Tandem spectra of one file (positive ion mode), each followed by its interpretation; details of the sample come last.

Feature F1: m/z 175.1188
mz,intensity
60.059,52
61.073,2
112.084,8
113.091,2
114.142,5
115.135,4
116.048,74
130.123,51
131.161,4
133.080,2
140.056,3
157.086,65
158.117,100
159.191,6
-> Tentatively Arginine, NC(N)=NCCCC(N)C(=O)O or a related isomer (C6H14N4O2, [M+H]+). Confidence 0.61. Retention 5.6 min. Energy setting: 35.
Candidates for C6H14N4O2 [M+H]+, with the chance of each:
- Arginine, NC(N)=NCCCC(N)C(=O)O (30%)
- something else (70%)

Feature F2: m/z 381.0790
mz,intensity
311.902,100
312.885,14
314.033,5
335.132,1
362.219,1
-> Likely inorganic or metal-containing ion. Confidence 0.65. Retention 5.6 min. Energy setting: 35.

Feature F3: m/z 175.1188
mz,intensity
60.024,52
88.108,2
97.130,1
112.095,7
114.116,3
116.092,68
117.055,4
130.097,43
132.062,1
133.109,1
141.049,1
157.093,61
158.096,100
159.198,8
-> Ion formula probably C6H15N4O2+. A better scan would help confirm this. Some main peaks are unassigned, so the spectrum may be mixed. Retention 5.6 min. Energy setting: 35.

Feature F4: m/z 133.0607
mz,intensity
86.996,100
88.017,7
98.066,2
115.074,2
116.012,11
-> Ion formula probably C4H9N2O3+. A better scan would help confirm this. Confidence 0.88. Retention 5.6 min. Energy setting: 35.

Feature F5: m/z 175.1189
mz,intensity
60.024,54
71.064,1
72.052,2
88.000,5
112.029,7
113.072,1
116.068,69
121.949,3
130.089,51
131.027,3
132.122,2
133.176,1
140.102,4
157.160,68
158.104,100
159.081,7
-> Ion formula probably C6H15N4O2+. A better scan would help confirm this. Some main peaks are unassigned, so the spectrum may be mixed. Retention 5.7 min. Energy setting: 35.

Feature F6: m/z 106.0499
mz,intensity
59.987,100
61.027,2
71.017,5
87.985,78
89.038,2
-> Ion formula probably C3H8NO3+. Some main peaks are unassigned, so the spectrum may be mixed. Retention 5.7 min. Energy setting: 35.

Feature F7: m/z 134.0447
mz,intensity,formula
74.081,3,
87.008,100,C3H3O3+ (CH5NO lost)
88.002,26,C2H2NO3+ (C2H6O lost)
115.946,61,
116.981,2,
-> Ion formula probably C4H8NO4+. Confidence 0.84. Retention 5.7 min. Energy setting: 35.

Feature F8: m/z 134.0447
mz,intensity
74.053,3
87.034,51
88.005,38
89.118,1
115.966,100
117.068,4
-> Ion formula probably C4H8NO4+. Some main peaks are unassigned, so the spectrum may be mixed. Retention 5.7 min. Energy setting: 35.

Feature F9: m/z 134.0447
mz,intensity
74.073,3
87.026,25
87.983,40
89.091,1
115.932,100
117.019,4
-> Ion formula probably C4H8NO4+. A better scan would help confirm this. Some main peaks are unassigned, so the spectrum may be mixed. Retention 5.8 min. Energy setting: 35.

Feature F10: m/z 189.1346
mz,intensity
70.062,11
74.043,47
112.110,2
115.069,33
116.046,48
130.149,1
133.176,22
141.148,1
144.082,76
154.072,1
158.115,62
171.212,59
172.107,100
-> Ion formula probably C7H17N4O2+. Some main peaks are unassigned, so the spectrum may be mixed. Retention 5.8 min. Energy setting: 35.

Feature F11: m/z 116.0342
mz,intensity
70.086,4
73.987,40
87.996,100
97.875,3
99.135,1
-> Ion formula probably C4H6NO3+. Some main peaks are unassigned, so the spectrum may be mixed. Retention 5.8 min. Energy setting: 35.

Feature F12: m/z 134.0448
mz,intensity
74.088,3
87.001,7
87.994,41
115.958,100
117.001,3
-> Ion formula probably C4H8NO4+. A better scan would help confirm this. Some main peaks are unassigned, so the spectrum may be mixed. Retention 5.8 min. Energy setting: 35.

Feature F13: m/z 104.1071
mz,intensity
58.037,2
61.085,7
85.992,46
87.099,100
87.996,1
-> Ion formula probably C5H14NO+. A better scan would help confirm this. Some main peaks are unassigned, so the spectrum may be mixed. Retention 5.8 min. Energy setting: 35.

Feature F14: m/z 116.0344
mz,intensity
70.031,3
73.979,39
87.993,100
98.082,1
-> Ion formula probably C4H6NO3+. Another ion of the same compound would help confirm this. Some main peaks are unassigned, so the spectrum may be mixed. Retention 5.8 min. Energy setting: 35.

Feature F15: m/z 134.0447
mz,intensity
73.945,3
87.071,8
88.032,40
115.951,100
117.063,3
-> Ion formula probably C4H8NO4+. A better scan would help confirm this. Some main peaks are unassigned, so the spectrum may be mixed. Retention 5.8 min. Energy setting: 35.

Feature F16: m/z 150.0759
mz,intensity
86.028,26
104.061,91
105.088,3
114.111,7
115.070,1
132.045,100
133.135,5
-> Composition C5H12NO4+; not identified further. A better scan would help confirm this. Some main peaks are unassigned, so the spectrum may be mixed. Retention 5.9 min. Energy setting: 35.

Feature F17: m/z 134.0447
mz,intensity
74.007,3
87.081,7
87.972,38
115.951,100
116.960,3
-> Ion formula probably C4H8NO4+. A better scan would help confirm this. Some main peaks are unassigned, so the spectrum may be mixed. Retention 5.9 min. Energy setting: 35.

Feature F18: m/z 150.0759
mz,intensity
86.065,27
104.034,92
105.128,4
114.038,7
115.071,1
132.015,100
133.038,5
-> Ion formula probably C5H12NO4+. Some main peaks are unassigned, so the spectrum may be mixed. Retention 5.9 min. Energy setting: 35.

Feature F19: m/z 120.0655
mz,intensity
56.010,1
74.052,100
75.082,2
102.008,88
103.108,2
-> Ion formula probably C4H10NO3+. Some main peaks are unassigned, so the spectrum may be mixed. Retention 5.9 min. Energy setting: 35.

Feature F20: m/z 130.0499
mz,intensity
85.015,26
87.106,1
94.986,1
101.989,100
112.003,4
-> Ion formula probably C5H8NO3+. Some main peaks are unassigned, so the spectrum may be mixed. Retention 5.9 min. Energy setting: 35.

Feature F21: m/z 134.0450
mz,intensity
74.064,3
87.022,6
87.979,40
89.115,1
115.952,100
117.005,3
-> Ion formula probably C4H8NO4+. A better scan would help confirm this. Some main peaks are unassigned, so the spectrum may be mixed. Retention 5.9 min. Energy setting: 35.

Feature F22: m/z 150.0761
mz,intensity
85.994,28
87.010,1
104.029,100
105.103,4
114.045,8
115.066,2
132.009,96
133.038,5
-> Composition C5H12NO4+; not identified further. A better scan would help confirm this. Some main peaks are unassigned, so the spectrum may be mixed. Retention 5.9 min. Energy setting: 35.

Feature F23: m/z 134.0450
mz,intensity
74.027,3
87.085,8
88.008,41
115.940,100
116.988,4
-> Ion formula probably C4H8NO4+. A better scan would help confirm this. Some main peaks are unassigned, so the spectrum may be mixed. Retention 5.9 min. Energy setting: 35.

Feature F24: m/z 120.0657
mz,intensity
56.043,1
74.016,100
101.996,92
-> Ion formula probably C4H10NO3+. A better scan would help confirm this. Some main peaks are unassigned, so the spectrum may be mixed. Retention 5.9 min. Energy setting: 35.

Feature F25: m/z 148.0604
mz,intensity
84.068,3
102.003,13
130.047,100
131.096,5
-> Composition C5H10NO4+; not identified further. A better scan would help confirm this. Retention 5.9 min. Energy setting: 35.

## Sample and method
Source given for the study: Cucurbita maxima
Instrument: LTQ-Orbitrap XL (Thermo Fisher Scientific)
This injection: organism: Cucurbita maxima; treatment: boiled; isolate: KDRI2022_SE67_CM0001; tissue: fruit
Study: LC-MS analysis of boiled squash
Accession: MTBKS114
